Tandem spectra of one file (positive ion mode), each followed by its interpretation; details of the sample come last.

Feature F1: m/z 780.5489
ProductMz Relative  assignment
146.9817  100       C2H5NaO4P+
184.0730  26
465.2370  6         C23H39NaO6P+
575.5026  40
597.4841  61
721.4772  7         C39H71NaO8P+ loss of C3H9N
Identity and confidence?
Ion C42H80NNaO8P+, likely [M+Na]+ of C42H80NO8P; structure open. Likely class: Glycerophospholipids. Estimated probability 0.83. Observed at 3202 s.

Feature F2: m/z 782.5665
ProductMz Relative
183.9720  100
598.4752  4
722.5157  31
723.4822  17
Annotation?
The ion is C42H82NNaO8P+. A better scan would help confirm this. Much of the strong signal is not assigned to this ion. Observed at 3219 s.

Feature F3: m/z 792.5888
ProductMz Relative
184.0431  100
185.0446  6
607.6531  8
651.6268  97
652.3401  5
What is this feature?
Likely the lipid PC 38:4 (C46H84NO8P, [M+H-H2O]+). Estimated probability 0.73. Observed at 3241 s.

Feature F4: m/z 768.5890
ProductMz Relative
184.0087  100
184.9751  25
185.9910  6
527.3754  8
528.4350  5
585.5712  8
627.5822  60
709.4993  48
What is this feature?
The ion is C44H83NO7P+. A better scan would help confirm this. Observed at 3256 s.

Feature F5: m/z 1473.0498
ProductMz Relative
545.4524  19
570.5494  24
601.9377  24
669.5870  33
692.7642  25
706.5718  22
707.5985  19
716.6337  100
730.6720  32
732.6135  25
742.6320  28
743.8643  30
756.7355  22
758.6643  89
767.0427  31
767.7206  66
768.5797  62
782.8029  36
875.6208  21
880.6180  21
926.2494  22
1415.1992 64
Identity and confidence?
Ion formula probably C81H152NO17P2+. Much of the strong signal is not assigned to this ion. Observed at 3267 s.

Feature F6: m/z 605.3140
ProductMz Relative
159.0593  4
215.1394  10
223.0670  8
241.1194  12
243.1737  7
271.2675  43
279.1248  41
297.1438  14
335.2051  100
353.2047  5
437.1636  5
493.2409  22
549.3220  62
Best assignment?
The ion is C33H51O6P2+. A better scan would help confirm this. Observed at 3351 s.

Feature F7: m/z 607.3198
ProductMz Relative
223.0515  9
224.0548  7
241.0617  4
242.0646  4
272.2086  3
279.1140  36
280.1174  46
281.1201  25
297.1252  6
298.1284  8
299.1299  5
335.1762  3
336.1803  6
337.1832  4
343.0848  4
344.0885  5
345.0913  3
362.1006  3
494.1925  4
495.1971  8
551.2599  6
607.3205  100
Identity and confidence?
Ion formula probably C33H51O6P2+. What was isolated is the M+2 isotope of that ion. Observed at 3356 s.

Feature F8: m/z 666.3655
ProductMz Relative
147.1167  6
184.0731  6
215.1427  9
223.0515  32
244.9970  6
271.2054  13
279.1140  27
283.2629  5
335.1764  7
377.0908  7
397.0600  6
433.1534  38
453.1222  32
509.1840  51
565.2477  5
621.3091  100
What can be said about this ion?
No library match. Ranked ion formulas (unconfirmed): C35H58NO7P2+ 0.27. Losses from the precursor: C2H7N to 621.3091. Small ions: 147.1167 C11H15+. Observed at 3357 s.

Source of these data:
Species: Mus musculus
Acquired on: LTQ Orbitrap Velos Pro
Time: 1 days
Method: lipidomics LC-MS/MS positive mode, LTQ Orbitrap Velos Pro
Material: lung
Data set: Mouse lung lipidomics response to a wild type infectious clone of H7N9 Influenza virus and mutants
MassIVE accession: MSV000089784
